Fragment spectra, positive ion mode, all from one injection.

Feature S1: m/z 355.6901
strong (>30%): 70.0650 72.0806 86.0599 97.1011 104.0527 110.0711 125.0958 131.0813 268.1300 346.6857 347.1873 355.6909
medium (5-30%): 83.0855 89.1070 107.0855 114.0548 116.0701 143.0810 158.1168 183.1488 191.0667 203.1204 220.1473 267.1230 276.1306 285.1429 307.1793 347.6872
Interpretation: Low-mass fragments fit 143.0810 C6H11N2O2+, 131.0813 C5H11N2O2+, 125.0958 C8H13O+, 116.0701 C5H10NO2+, 114.0548 C5H8NO2+, 110.0711 C5H8N3+, 107.0855 C8H11+, 97.1011 C7H13+, 89.1070 C4H13N2+, 86.0599 C4H8NO+, 83.0855 C6H11+, 72.0806 C4H10N+, 70.0650 C4H8N+. Commonly read as 110.0711 (histidine immonium), 70.0650 (proline immonium), though other structures fit. RT = 4.6 min

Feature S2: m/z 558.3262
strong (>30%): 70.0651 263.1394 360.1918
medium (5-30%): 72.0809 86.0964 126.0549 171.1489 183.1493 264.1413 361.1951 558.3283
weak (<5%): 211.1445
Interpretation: Likely CC(C)C(N)C(=O)NC(C(=O)N1CCCC1C(=O)N1CCCC1C(=O)NC(Cc1ccccc1)C(=O)O)C(C)C or a close isomer (C29H43N5O6, [M+H]+). Likely class: Polypeptides. RT = 4.8 min.
Peaks:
  558.3283 precursor
  360.1918 C19H26N3O4+
  263.1394 C14H19N2O3+
  171.1489 C9H19N2O+
  126.0549 C6H8NO2+
  86.0964 C5H12N+
  72.0809 C4H10N+
  70.0651 C4H8N+
Candidates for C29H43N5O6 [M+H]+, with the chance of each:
  CC(C)C(N)C(=O)NC(C(=O)N1CCCC1C(=O)N1CCCC1C(=O)NC(Cc1ccccc1)C(=O)O)C(C)C (78%)
  none of these (22%)

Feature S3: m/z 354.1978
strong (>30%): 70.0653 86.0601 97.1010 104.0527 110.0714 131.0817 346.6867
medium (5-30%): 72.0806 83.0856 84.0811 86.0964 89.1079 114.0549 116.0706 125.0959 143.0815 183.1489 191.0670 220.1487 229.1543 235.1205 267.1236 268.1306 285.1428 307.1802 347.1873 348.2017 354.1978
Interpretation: Low-mass fragments fit 143.0815 C6H11N2O2+, 131.0817 C5H11N2O2+, 125.0959 C8H13O+, 116.0706 C5H10NO2+, 114.0549 C5H8NO2+, 110.0714 C5H8N3+, 97.1010 C7H13+, 86.0964 C5H12N+, 86.0601 C4H8NO+, 83.0856 C6H11+, 72.0806 C4H10N+, 70.0653 C4H8N+. Commonly read as 110.0714 (histidine immonium), 70.0653 (proline immonium), though other structures fit. RT = 4.5 min

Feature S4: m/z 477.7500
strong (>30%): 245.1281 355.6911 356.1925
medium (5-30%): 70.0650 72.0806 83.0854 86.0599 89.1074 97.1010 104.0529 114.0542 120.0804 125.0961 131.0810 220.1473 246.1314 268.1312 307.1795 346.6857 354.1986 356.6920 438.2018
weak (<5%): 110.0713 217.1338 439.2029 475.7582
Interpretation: Low-mass fragments fit 131.0810 C5H11N2O2+, 125.0961 C8H13O+, 97.1010 C7H13+, 89.1074 C4H13N2+, 86.0599 C4H8NO+, 83.0854 C6H11+, 72.0806 C4H10N+, 70.0650 C4H8N+. RT = 4.7 min

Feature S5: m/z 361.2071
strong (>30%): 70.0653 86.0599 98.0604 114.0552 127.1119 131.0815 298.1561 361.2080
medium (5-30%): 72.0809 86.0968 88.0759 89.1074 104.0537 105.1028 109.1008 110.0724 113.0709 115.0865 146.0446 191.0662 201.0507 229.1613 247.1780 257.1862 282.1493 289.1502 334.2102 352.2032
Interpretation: Low-mass fragments fit 146.0446 C5H8NO4+, 131.0815 C5H11N2O2+, 127.1119 C8H15O+, 115.0865 C5H11N2O+, 114.0552 C5H8NO2+, 113.0709 C5H9N2O+, 109.1008 C8H13+, 89.1074 C4H13N2+, 88.0759 C4H10NO+, 86.0599 C4H8NO+, 72.0809 C4H10N+, 70.0653 C4H8N+. Commonly read as 70.0653 (proline immonium), though other structures fit. Formula candidates: C15H29N4O6+ (73% of fragment height). RT = 4.7 min

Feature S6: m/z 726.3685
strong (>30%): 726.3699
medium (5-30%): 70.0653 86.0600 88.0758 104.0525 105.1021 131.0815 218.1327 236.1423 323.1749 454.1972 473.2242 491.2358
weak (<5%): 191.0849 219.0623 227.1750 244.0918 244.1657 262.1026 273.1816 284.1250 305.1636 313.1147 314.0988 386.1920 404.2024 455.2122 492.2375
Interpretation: Low-mass fragments fit 131.0815 C5H11N2O2+, 105.1021 C4H13N2O+, 88.0758 C4H10NO+, 86.0600 C4H8NO+, 70.0653 C4H8N+. Commonly read as 70.0653 (proline immonium), though other structures fit. RT = 4.5 min

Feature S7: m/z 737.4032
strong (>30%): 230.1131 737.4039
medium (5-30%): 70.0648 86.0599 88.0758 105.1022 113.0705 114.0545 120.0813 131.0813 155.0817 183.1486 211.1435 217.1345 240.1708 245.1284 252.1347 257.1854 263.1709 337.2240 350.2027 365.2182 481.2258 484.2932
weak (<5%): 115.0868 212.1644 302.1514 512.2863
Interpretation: Low-mass fragments fit 131.0813 C5H11N2O2+, 115.0868 C5H11N2O+, 114.0545 C5H8NO2+, 113.0705 C5H9N2O+, 105.1022 C4H13N2O+, 88.0758 C4H10NO+, 86.0599 C4H8NO+, 70.0648 C4H8N+. Commonly read as 70.0648 (proline immonium), though other structures fit. RT = 4.7 min

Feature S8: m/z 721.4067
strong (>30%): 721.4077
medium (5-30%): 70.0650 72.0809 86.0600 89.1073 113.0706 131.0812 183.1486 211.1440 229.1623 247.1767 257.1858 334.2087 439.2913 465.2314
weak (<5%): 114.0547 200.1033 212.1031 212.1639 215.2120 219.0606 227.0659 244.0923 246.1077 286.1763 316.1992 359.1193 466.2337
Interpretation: Low-mass fragments fit 131.0812 C5H11N2O2+, 114.0547 C5H8NO2+, 113.0706 C5H9N2O+, 89.1073 C4H13N2+, 86.0600 C4H8NO+, 72.0809 C4H10N+, 70.0650 C4H8N+. Commonly read as 70.0650 (proline immonium), though other structures fit. RT = 4.8 min

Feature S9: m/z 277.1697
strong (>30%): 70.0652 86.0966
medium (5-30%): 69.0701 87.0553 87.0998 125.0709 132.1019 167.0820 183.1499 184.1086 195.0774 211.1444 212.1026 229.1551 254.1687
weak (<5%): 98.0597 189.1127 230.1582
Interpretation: Low-mass fragments fit 132.1019 C6H14NO2+, 87.0553 C3H7N2O+, 86.0966 C5H12N+, 70.0652 C4H8N+, 69.0701 C5H9+. Commonly read as 86.0966 (leucine or isoleucine immonium), 70.0652 (proline immonium), though other structures fit. RT = 4.6 min

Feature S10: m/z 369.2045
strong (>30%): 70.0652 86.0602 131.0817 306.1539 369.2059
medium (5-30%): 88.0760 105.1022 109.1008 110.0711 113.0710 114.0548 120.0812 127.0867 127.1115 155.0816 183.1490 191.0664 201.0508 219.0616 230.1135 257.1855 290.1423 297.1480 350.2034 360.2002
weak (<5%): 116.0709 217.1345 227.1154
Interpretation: Low-mass fragments fit 155.0816 C7H11N2O2+, 131.0817 C5H11N2O2+, 127.1115 C8H15O+, 127.0867 C6H11N2O+, 116.0709 C5H10NO2+, 114.0548 C5H8NO2+, 113.0710 C5H9N2O+, 110.0711 C5H8N3+, 109.1008 C8H13+, 105.1022 C4H13N2O+, 88.0760 C4H10NO+, 86.0602 C4H8NO+, 70.0652 C4H8N+. Commonly read as 110.0711 (histidine immonium), 70.0652 (proline immonium), though other structures fit. RT = 4.8 min

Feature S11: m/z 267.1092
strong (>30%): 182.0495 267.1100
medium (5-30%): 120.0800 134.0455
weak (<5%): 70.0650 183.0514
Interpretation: Composition C14H16N2NaO2+; not identified further. Possibly formed in the source. RT = 4.7 min

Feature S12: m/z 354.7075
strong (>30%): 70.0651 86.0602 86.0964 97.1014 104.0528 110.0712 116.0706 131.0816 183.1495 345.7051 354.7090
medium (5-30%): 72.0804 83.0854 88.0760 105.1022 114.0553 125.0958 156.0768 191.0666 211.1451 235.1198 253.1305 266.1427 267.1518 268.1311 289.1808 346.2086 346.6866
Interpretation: Low-mass fragments fit 131.0816 C5H11N2O2+, 125.0958 C8H13O+, 116.0706 C5H10NO2+, 110.0712 C5H8N3+, 105.1022 C4H13N2O+, 97.1014 C7H13+, 88.0760 C4H10NO+, 86.0964 C5H12N+, 86.0602 C4H8NO+, 83.0854 C6H11+, 72.0804 C4H10N+, 70.0651 C4H8N+. Commonly read as 110.0712 (histidine immonium), 86.0964 (leucine or isoleucine immonium), 70.0651 (proline immonium), though other structures fit. RT = 4.7 min

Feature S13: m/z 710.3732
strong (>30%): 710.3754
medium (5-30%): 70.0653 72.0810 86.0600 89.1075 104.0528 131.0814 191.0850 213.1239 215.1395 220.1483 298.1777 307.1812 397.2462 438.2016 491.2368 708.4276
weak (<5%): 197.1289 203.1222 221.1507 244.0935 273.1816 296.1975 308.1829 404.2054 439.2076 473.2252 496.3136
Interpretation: Tentative composition C29H56N7O11S+. RT = 4.6 min.
Peaks:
  710.3754 precursor
  491.2368 C17H39N4O10S+
  438.2016 C16H32N5O7S+
  404.2054 C14H34N3O8S+
  397.2462 C16H37N4O5S+
  273.1816 C14H21N6+
  244.0935 C10H10N7O+
  220.1483 C9H22N3OS+
  215.1395 C10H19N2O3+
  213.1239 C10H17N2O3+
  197.1289 C10H17N2O2+
  131.0814 C5H11N2O2+
  104.0528 C4H10NS+
  89.1075 C4H13N2+
  86.0600 C4H8NO+
  72.0810 C4H10N+
  70.0653 C4H8N+

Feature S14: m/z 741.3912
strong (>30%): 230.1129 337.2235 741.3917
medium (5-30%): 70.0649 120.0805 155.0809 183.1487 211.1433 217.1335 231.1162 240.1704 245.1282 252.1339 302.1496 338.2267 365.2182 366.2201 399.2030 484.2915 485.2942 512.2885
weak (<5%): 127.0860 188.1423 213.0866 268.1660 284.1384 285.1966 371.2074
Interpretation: Likely formula C36H52N8O9 ([M+H]+, ion C36H53N8O9+). RT = 4.7 min.
Peaks:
  741.3917 precursor
  484.2915 C26H38N5O4+
  371.2074 C20H27N4O3+
  337.2235 C17H29N4O3+
  302.1496 C16H20N3O3+
  284.1384 C16H18N3O2+
  252.1339 C12H18N3O3+
  245.1282 C14H17N2O2+
  240.1704 C12H22N3O2+
  230.1129 C9H16N3O4+
  217.1335 C13H17N2O+
  213.0866 C9H13N2O4+
  188.1423 C13H18N+
  155.0809 C7H11N2O2+
  127.0860 C6H11N2O+
  70.0649 C4H8N+
Candidates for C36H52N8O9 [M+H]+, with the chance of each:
  CCC(C)C(NC(=O)C1CCCN1C(=O)CNC(=O)C1CCCN1C(=O)C(N)Cc1ccccc1)C(=O)N1CCCC1C(=O)NC(CC(N)=O)C(=O)O (47%)
  none of these (53%)

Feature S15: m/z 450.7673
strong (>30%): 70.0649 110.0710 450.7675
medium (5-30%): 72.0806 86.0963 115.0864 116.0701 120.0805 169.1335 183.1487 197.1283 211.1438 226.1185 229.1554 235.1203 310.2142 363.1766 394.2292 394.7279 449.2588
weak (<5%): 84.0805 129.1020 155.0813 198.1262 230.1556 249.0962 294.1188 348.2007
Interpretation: Low-mass fragments fit 169.1335 C9H17N2O+, 155.0813 C7H11N2O2+, 129.1020 C6H13N2O+, 116.0701 C5H10NO2+, 115.0864 C5H11N2O+, 110.0710 C5H8N3+, 86.0963 C5H12N+, 84.0805 C5H10N+, 72.0806 C4H10N+, 70.0649 C4H8N+. Commonly read as 110.0710 (histidine immonium), 86.0963 (leucine or isoleucine immonium), 70.0649 (proline immonium), though other structures fit. RT = 4.6 min

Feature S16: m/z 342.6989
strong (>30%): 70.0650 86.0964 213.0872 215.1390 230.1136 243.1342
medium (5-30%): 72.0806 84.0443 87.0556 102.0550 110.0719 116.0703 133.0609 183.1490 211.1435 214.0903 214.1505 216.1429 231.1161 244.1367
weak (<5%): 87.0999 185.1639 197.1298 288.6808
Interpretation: Low-mass fragments fit 116.0703 C5H10NO2+, 102.0550 C4H8NO2+, 86.0964 C5H12N+, 84.0443 C4H6NO+, 72.0806 C4H10N+, 70.0650 C4H8N+. Commonly read as 86.0964 (leucine or isoleucine immonium), 70.0650 (proline immonium), though other structures fit. RT = 4.7 min

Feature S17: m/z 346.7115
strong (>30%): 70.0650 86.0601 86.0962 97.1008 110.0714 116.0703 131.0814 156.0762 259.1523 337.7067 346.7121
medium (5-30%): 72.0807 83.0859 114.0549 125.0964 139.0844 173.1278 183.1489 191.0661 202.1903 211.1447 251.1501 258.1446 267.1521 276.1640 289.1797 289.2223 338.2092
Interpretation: Low-mass fragments fit 131.0814 C5H11N2O2+, 116.0703 C5H10NO2+, 114.0549 C5H8NO2+, 110.0714 C5H8N3+, 97.1008 C7H13+, 86.0962 C5H12N+, 86.0601 C4H8NO+, 72.0807 C4H10N+, 70.0650 C4H8N+. Commonly read as 110.0714 (histidine immonium), 86.0962 (leucine or isoleucine immonium), 70.0650 (proline immonium), though other structures fit. RT = 4.8 min

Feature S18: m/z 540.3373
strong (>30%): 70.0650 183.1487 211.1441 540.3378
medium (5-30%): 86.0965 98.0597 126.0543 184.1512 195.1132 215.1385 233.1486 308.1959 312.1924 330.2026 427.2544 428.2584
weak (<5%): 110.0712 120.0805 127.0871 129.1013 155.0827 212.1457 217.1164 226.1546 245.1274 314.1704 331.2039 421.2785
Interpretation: Tentatively CCC(C)C(N)C(=O)N1CCCC1C(=O)N1CCCC1C(=O)NC(CC(C)C)C(=O)NC(C(=O)O)C(C)O or a related isomer (C26H45N5O7, [M+H]+). Likely class: Polypeptides. RT = 4.5 min.
Peaks:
  540.3378 precursor
  427.2544 C20H35N4O6+
  330.2026 C15H28N3O5+
  314.1704 C14H24N3O5+
  312.1924 C17H28O5+•
  308.1959 C16H26N3O3+
  245.1274 C14H17N2O2+
  233.1486 C10H21N2O4+
  226.1546 C11H20N3O2+
  215.1385 C10H19N2O3+
  195.1132 C10H15N2O2+
  129.1013 C6H13N2O+
  127.0871 C6H11N2O+
  126.0543 C6H8NO2+
  110.0712 C5H8N3+
  98.0597 C5H8NO+
  86.0965 C5H12N+
  70.0650 C4H8N+
Candidates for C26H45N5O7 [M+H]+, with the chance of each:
  CCC(C)C(N)C(=O)N1CCCC1C(=O)N1CCCC1C(=O)NC(CC(C)C)C(=O)NC(C(=O)O)C(C)O (28%)
  CCC(C)C(N)C(=O)N1CCCC1C(=O)N1CCCC1C(=O)NC(C(=O)NC(C(=O)O)C(C)O)C(C)CC (in silico) (3%)
  CC(C)CC(N)C(=O)N1CCCC1C(=O)N1CCCC1C(=O)NC(CC(C)C)C(=O)NC(C(=O)O)C(C)O (in silico) (3%)
  none of these (66%)

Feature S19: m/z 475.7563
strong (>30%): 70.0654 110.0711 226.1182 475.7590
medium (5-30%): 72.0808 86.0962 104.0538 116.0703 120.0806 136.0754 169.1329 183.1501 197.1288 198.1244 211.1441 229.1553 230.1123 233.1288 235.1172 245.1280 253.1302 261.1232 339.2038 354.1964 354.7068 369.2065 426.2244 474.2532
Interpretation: Low-mass fragments fit 169.1329 C9H17N2O+, 136.0754 C8H10NO+, 116.0703 C5H10NO2+, 110.0711 C5H8N3+, 86.0962 C5H12N+, 72.0808 C4H10N+, 70.0654 C4H8N+. Commonly read as 136.0754 (tyrosine immonium), 110.0711 (histidine immonium), 86.0962 (leucine or isoleucine immonium), though other structures fit. RT = 4.7 min

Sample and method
Species: Burkholderia
Acquired on: impact
Preparation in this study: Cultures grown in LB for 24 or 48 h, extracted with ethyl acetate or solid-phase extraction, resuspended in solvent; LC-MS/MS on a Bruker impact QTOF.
Medium: LB
Strain: Burkholderia multivorans CF-2
Time: 24 h
Extract: solid-phase extraction
Dataset: Burkholderia trimethoprim LB
Tags: Burkholderia, Trimethoprim
